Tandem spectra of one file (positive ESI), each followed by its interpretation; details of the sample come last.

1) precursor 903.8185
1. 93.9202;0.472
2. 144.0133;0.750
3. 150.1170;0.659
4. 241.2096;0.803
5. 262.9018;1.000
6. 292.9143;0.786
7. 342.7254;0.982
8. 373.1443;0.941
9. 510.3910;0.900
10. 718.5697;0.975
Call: Best ion formula, uncertain: C57H108NO6+. The selected precursor is its M+1 isotope peak. Retention 0 s. CE 35.

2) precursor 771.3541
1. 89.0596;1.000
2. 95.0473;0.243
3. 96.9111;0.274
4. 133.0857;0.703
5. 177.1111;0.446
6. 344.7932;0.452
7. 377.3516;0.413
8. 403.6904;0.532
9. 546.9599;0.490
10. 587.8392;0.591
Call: Fragments with one fitting formula: 89.0596 C4H9O2+. No formula scored well. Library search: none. Retention 3 s. CE 35.

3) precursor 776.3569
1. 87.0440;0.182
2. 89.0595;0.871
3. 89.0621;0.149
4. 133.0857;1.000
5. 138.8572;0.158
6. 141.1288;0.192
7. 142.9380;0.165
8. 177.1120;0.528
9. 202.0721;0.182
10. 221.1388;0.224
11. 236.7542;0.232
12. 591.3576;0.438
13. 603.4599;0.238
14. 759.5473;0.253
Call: Fragments with one fitting formula: 89.0595 C4H9O2+, 87.0440 C4H7O2+. No formula scored well. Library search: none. Retention 4 s. CE 35.

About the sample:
Species: Homo sapiens
MS platform: Obitrap ID-X Tribrid
Sample: clinical group: deceased body donor; material: tibial bone; method: reversed-phase C18, positive ESI, lipidomics; time: 834 days post-mortem; decomposition stage: Skeletonised
Title: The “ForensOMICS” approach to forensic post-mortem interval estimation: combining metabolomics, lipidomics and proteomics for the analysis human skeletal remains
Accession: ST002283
